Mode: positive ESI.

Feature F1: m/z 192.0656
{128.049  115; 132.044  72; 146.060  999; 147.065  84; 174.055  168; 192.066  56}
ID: [M+H]+ of C10H9NO3, probably (2-oxo-2,3-dihydro-1H-indol-3-yl)acetic acid, O=C(O)CC1C(O)=Nc2ccccc21. Class: Indoles and derivatives. Confidence 0.78. Observed at 138 s.
Candidates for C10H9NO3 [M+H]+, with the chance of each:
(2-oxo-2,3-dihydro-1H-indol-3-yl)acetic acid, O=C(O)CC1C(O)=Nc2ccccc21 (0.78)
4-hydroxy-1,2-dihydroquinoline-2-carboxylic acid, O=C(O)C1C=C(O)c2ccccc2N1 (0.03)
not listed (0.19)
Peak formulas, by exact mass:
m/z 128.049 C9H6N+ loss of CH2O2 + H2O
m/z 132.044 C8H6NO+ loss of C2H4O2
m/z 146.060 C9H8NO+ loss of CH2O2
m/z 174.055 C10H8NO2+ loss of H2O
m/z 192.066 C10H10NO3+ precursor

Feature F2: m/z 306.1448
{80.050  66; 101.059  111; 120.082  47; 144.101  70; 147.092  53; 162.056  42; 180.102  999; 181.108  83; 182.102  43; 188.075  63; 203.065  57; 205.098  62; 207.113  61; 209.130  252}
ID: Best ion formula, uncertain: C15H20N3O4+. Confidence 0.55. Observed at 138 s.
Peak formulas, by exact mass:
m/z 80.050 C5H6N+
m/z 101.059 C5H9O2+
m/z 144.101 C7H14NO2+ loss of C8H6N2O2
m/z 147.092 C9H11N2+ loss of C6H9NO4
m/z 180.102 C10H14NO2+ loss of C5H6N2O2
m/z 205.098 C11H13N2O2+ loss of C4H7NO2
m/z 207.113 C11H15N2O2+ loss of C4H5NO2

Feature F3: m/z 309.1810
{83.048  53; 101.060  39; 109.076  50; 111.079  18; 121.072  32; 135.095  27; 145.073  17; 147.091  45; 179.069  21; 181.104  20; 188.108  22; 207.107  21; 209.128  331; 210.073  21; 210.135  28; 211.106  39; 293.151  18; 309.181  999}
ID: C16H25N2O4+; most likely C16H24N2O4 as [M+H]+. No structure assigned. A better scan would help confirm this. Confidence 0.75. Observed at 139 s.
Peak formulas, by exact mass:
m/z 101.060 C5H9O2+
m/z 109.076 C6H9N2+
m/z 111.079 C7H11O+ loss of C9H14N2O3
m/z 147.091 C9H11N2+ loss of C7H14O4
m/z 179.069 C10H11O3+ loss of C6H14N2O
m/z 209.128 C11H17N2O2+ loss of C5H8O2
m/z 309.181 C16H25N2O4+ precursor

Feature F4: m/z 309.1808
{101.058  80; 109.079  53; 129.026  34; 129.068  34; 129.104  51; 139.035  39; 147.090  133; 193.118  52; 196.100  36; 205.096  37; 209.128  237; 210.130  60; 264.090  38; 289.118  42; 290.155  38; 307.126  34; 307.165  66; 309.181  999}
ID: Best ion formula, uncertain: C16H25N2O4+. A better scan would help confirm this. Observed at 140 s.

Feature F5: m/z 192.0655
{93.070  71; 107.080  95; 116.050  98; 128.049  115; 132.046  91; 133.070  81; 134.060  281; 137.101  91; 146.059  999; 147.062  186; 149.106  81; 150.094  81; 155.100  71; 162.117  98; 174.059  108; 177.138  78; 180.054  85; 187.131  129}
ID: C10H10NO3+; most likely C10H9NO3 as [M+H]+. No structure assigned. Observed at 140 s.

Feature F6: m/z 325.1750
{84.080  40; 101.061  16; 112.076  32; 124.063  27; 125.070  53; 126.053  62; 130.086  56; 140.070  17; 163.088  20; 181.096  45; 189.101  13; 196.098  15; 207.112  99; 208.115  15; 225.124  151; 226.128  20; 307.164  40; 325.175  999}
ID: Best ion formula, uncertain: C16H25N2O5+. A better scan would help confirm this. Confidence 0.89. Observed at 141 s.
Peak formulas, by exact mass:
m/z 84.080 C5H10N+
m/z 112.076 C6H10NO+
m/z 124.063 C6H8N2O+•
m/z 125.070 C6H9N2O+
m/z 130.086 C6H12NO2+ loss of C10H13NO3
m/z 140.070 C7H10NO2+ loss of C9H15NO3
m/z 181.096 C9H13N2O2+ loss of C7H12O3
m/z 196.098 C13H12N2+•
m/z 207.112 C11H15N2O2+ loss of C5H10O3
m/z 225.124 C11H17N2O3+ loss of C5H8O2
m/z 307.164 C16H23N2O4+ loss of H2O
m/z 325.175 C16H25N2O5+ precursor

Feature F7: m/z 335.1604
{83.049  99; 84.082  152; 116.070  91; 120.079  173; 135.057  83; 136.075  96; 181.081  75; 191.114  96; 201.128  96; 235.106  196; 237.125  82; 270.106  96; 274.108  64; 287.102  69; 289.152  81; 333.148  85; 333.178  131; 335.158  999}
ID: Best ion formula, uncertain: C17H23N2O5+. A better scan would help confirm this. Observed at 142 s.

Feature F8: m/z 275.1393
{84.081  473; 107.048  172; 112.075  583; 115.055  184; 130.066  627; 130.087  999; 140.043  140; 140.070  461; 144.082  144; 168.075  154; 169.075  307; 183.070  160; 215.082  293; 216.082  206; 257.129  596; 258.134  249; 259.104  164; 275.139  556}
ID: Losses from the precursor: H2O to 257.129. Fragments with one fitting formula: 140.070 C7H10NO2+. No formula scored well. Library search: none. Observed at 142 s.

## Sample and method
Organism or sample type: Homo sapiens
Instrument: maXis
Extract: methanol-water (1:1)
Clinical group: liver cirrhosis
Method: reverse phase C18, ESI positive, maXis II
Material: feces
Project: twin study
Keywords: fecal, NAFLD, twins
